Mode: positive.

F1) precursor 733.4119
	136.0750 0.138 C8H10NO+
	166.0839 0.095
	171.1122 0.099 C8H15N2O2+
	180.0993 0.143
	187.1075 0.171 C8H15N2O3+
	215.1382 1.000 C10H19N2O3+
	216.1412 0.097
	229.1493 0.116
	243.1322 0.751 C11H19N2O4+
	261.1215 0.083 C14H17N2O3+
	279.1340 0.085 C15H15N6+
	305.1862 0.131 C20H23N3+•
	328.2090 0.084
	356.2148 0.349
	357.2200 0.172
	378.2013 0.334 C19H28N3O5+
	379.1983 0.085
	519.2778 0.131 C26H39N4O7+
Call: Likely formula C36H56N6O10 ([M+H]+, ion C36H57N6O10+). Estimated probability 0.84. tR 275 s.

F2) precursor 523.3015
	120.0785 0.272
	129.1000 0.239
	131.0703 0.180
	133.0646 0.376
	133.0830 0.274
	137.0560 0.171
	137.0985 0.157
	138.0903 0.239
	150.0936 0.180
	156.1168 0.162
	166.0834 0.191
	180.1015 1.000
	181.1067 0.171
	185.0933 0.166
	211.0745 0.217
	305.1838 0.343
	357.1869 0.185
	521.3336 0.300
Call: Fragments with one fitting formula: 138.0903 C8H12NO+. tR 275 s.

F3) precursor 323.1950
	108.0802 0.670 C7H10N+
	109.0833 0.066
	120.0790 0.053
	121.0870 0.053
	124.0752 0.067 C7H10NO+ (loss of C10H17NO3)
	138.0901 0.241 C8H12NO+ (loss of C9H15NO3)
	150.0898 0.071 C9H12NO+ (loss of C8H15NO3)
	156.1012 0.165 C8H14NO2+ (loss of C9H13NO2)
	162.0909 0.061 C10H12NO+ (loss of C7H15NO3)
	166.0855 0.165 C9H12NO2+ (loss of C8H15NO2)
	167.0903 0.053
	168.1011 0.445 C9H14NO2+ (loss of C8H13NO2)
	169.1060 0.051
	180.1009 1.000 C10H14NO2+ (loss of C7H13NO2)
	181.1037 0.096
	232.1338 0.042
	245.1637 0.143 C15H21N2O+ (loss of C2H6O3)
	305.1842 0.061 C17H25N2O3+ (loss of H2O)
Call: Tentative composition C17H27N2O4+. Estimated probability 0.64. tR 278 s.

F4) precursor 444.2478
	120.0790 0.078
	134.0588 0.067 C8H8NO+
	152.0695 0.234 C8H10NO2+
	166.0850 0.164 C9H12NO2+
	168.1000 0.217
	180.1016 0.113 C10H14NO2+
	227.1158 0.119
	228.1261 0.073
	229.1316 0.113 C14H17N2O+
	283.1420 0.120 C17H19N2O2+ (loss of C7H15NO3)
	284.1287 0.103
	293.1844 0.104 C16H25N2O3+ (loss of C8H9NO2)
	301.1536 1.000 C17H21N2O3+ (loss of C7H13NO2)
	302.1554 0.161
	317.1487 0.111 C17H21N2O4+ (loss of C7H13NO)
	318.1532 0.079
	426.2368 0.151 C24H32N3O4+ (loss of H2O)
	444.2506 0.242 C24H34N3O5+ precursor
Call: Likely formula C24H33N3O5 ([M+H]+, ion C24H34N3O5+). Class: Tetrapyrroles and derivatives. Estimated probability 0.87. tR 279 s.

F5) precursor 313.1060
	173.0567 0.113
	197.0950 0.120 C14H13O+ (loss of C4H4O4)
	207.0788 0.268 C15H11O+ (loss of C3H6O4)
	208.0800 0.096
	210.0657 0.133 C14H10O2+•
	211.0741 0.124 C14H11O2+ (loss of C4H6O3)
	221.0954 0.272 C16H13O+ (loss of C2H4O4)
	225.0912 0.682
	239.1040 0.158
	249.0894 0.616 C17H13O2+ (loss of CH2O2 + H2O)
	250.0918 0.132
	253.0841 0.354 C16H13O3+ (loss of C2H4O2)
	254.0892 0.106
	267.1003 1.000 C17H15O3+ (loss of CH2O2)
	268.1032 0.181
	271.0958 0.223 C16H15O4+ (loss of C2H2O)
	277.0870 0.199
	295.0968 0.439
Call: Likely formula C18H16O5 ([M+H]+, ion C18H17O5+). Estimated probability 0.88. tR 281 s.

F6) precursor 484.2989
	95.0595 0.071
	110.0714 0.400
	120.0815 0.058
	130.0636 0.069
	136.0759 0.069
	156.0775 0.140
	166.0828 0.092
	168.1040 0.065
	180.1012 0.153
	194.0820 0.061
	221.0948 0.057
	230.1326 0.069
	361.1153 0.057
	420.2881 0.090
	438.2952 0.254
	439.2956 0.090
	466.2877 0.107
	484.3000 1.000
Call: Losses from the precursor: H2O to 466.2877. Fragments with one fitting formula: 95.0595 C5H7N2+. tR 283 s.

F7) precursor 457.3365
	132.1028 0.046
	134.0931 0.033
	149.0595 0.036
	150.0611 0.047
	156.0767 0.033
	166.0854 0.034
	168.0987 0.041
	180.1002 0.108 C10H14NO2+
	185.1636 1.000 C10H21N2O+
	186.1670 0.086
	199.1776 0.068
	213.1586 0.427 C11H21N2O2+
	214.1596 0.065
	245.1846 0.297 C12H25N2O3+
	275.1337 0.033
	281.2230 0.042
	331.1631 0.073
	439.1674 0.039
Call: Likely formula C23H44N4O5 ([M+H]+, ion C23H45N4O5+). A better scan would help confirm this. Estimated probability 0.74. tR 284 s.

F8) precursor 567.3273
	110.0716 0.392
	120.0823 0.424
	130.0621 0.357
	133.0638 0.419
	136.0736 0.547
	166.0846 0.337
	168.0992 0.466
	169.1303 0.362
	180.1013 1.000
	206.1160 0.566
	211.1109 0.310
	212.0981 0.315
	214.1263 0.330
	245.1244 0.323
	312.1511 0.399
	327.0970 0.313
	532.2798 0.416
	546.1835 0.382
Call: Fragments with one fitting formula: 133.0638 C9H9O+. tR 284 s.

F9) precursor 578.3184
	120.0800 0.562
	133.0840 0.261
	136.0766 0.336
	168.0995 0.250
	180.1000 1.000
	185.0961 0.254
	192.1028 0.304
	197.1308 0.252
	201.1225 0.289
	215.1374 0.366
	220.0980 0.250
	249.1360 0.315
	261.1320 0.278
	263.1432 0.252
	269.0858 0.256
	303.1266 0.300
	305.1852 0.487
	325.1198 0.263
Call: Fragments with one fitting formula: 120.0800 C8H10N+. Possible markers: 120.0800 (phenylalanine immonium). tR 285 s.

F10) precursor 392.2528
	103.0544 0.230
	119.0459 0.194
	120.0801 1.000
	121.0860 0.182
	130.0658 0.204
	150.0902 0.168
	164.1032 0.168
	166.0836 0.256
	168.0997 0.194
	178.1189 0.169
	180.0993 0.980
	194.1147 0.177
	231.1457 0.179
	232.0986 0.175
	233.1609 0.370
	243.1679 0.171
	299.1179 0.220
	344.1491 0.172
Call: Tentative composition C21H34N3O4+. A better scan would help confirm this. tR 285 s.

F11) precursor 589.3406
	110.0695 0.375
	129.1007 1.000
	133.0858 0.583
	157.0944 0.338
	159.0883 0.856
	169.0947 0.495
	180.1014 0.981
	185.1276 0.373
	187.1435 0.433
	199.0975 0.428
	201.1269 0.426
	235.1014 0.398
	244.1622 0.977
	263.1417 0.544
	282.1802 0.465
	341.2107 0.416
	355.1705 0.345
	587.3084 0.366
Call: Fragments with one fitting formula: 133.0858 C6H13O3+. Possible markers: 133.0858 (polyethylene glycol unit). tR 286 s.

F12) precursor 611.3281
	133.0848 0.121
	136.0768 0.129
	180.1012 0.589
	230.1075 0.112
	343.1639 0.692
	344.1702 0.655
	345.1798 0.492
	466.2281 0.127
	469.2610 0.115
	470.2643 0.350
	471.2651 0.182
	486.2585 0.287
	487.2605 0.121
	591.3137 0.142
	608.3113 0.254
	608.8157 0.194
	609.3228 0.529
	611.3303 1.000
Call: Fragments with one fitting formula: 133.0848 C6H13O3+. Possible markers: 133.0848 (polyethylene glycol unit). tR 286 s.

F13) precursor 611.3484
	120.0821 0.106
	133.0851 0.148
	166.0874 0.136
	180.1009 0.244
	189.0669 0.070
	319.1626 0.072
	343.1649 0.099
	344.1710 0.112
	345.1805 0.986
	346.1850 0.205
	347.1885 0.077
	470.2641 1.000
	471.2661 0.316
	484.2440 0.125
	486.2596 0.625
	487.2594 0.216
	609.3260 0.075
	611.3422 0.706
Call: Fragments with one fitting formula: 133.0851 C6H13O3+. tR 290 s.

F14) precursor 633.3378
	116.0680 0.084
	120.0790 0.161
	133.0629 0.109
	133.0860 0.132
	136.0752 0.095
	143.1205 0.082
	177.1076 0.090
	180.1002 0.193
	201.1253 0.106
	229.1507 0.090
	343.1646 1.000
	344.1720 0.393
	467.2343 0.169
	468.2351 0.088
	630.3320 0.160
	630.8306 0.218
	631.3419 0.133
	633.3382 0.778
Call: Fragments with one fitting formula: 136.0752 C8H10NO+. tR 291 s.

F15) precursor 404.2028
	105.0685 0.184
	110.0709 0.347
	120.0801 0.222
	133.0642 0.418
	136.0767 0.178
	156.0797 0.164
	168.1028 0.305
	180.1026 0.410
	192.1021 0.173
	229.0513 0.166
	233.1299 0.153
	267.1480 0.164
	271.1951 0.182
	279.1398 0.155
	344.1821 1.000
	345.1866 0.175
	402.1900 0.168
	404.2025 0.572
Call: Tentative composition C20H31NNaO6+. A better scan would help confirm this. tR 291 s.

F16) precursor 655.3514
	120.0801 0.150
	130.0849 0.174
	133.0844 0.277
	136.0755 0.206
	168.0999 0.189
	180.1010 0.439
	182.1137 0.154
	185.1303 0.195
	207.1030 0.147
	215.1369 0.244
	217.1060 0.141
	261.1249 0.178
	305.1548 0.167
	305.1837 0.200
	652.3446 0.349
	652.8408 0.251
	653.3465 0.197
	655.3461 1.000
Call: Fragments with one fitting formula: 136.0755 C8H10NO+, 120.0801 C8H10N+. Possible markers: 136.0755 (tyrosine immonium), 120.0801 (phenylalanine immonium). tR 294 s.

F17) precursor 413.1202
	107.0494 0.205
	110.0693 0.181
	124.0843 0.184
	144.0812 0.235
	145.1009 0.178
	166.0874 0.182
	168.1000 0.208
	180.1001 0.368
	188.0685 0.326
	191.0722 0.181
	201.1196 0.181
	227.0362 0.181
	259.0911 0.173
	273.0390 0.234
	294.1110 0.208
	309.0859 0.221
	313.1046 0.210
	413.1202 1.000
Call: Composition C20H22NaO8+; not identified further. Another ion of the same compound would help confirm this. tR 298 s.

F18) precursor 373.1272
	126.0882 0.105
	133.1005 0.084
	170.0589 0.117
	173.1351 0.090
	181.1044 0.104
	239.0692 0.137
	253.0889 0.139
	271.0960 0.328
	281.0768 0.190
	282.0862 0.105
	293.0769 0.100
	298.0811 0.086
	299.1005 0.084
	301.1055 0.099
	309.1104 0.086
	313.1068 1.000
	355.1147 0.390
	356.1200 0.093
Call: Tentative composition C20H21O7+. tR 298 s.

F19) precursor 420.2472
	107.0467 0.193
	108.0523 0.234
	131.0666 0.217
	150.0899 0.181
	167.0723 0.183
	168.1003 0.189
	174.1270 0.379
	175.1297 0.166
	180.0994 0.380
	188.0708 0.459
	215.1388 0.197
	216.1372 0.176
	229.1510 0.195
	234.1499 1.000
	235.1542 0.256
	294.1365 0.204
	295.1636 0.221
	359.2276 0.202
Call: Tentative composition C22H34N3O5+. A better scan would help confirm this. tR 299 s.

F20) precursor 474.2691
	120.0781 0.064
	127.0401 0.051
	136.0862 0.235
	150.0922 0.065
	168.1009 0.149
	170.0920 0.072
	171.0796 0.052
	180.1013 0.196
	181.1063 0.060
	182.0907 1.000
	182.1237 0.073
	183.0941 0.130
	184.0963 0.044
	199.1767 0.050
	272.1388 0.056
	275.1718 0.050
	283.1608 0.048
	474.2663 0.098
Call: Fragments with one fitting formula: 170.0920 C7H12N3O2+, 136.0862 C7H10N3+. tR 299 s.

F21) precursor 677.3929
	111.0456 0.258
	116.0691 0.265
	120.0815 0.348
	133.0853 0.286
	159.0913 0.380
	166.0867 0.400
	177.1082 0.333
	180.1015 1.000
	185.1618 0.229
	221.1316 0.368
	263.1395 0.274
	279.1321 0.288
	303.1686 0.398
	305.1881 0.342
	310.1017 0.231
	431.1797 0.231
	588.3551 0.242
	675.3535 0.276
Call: Fragments with one fitting formula: 159.0913 C10H11N2+, 133.0853 C6H13O3+. Possible markers: 159.0913 (tryptophan immonium), 133.0853 (polyethylene glycol unit). tR 301 s.

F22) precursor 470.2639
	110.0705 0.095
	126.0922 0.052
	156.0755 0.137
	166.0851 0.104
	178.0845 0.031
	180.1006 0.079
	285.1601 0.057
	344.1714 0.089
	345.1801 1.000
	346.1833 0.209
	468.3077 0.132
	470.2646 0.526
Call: Fragments with one fitting formula: 156.0755 C6H10N3O2+, 110.0705 C5H8N3+. tR 305 s.

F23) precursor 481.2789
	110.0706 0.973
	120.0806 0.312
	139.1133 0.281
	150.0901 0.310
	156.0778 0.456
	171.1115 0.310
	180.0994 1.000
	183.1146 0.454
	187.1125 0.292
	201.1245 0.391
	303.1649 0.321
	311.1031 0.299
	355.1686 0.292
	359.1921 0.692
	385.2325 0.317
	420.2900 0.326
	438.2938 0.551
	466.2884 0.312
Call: Fragments with one fitting formula: 150.0901 C9H12NO+, 120.0806 C8H10N+, 110.0706 C5H8N3+. Possible markers: 120.0806 (phenylalanine immonium), 110.0706 (histidine immonium). tR 306 s.

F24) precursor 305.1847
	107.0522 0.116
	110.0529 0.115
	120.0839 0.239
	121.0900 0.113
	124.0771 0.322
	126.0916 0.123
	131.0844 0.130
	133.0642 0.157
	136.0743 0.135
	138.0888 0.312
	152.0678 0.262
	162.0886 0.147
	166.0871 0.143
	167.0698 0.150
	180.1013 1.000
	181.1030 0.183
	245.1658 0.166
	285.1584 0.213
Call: Tentative composition C17H25N2O3+. A better scan would help confirm this. tR 307 s.

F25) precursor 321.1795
	108.0803 0.289 C7H10N+
	120.0805 0.264 C8H10N+
	124.0773 0.177
	126.0896 0.352
	134.0975 0.367
	135.0992 0.209
	136.0744 1.000 C8H10NO+ (loss of C9H15NO3)
	138.0902 0.572 C8H12NO+ (loss of C9H13NO3)
	150.0905 0.812 C9H12NO+ (loss of C8H13NO3)
	168.1021 0.650 C9H14NO2+ (loss of C8H11NO2)
	178.0849 0.349 C10H12NO2+ (loss of C7H13NO2)
	180.1019 0.320 C10H14NO2+ (loss of C7H11NO2)
	194.1169 0.881 C11H16NO2+ (loss of C6H9NO2)
	195.1146 0.326
	196.0965 0.463 C10H14NO3+ (loss of C7H11NO)
	245.1560 0.176
	275.1755 0.339
	276.0976 0.182
Call: Tentative composition C17H25N2O4+. A better scan would help confirm this. Estimated probability 0.65. tR 307 s.

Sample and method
Organisms in the study include: Homo sapiens, Rattus norvegicus
Mass spectrometer: maXis
Preparation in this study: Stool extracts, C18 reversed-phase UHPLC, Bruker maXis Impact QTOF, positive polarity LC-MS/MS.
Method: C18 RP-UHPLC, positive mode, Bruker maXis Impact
Material: stool
Project: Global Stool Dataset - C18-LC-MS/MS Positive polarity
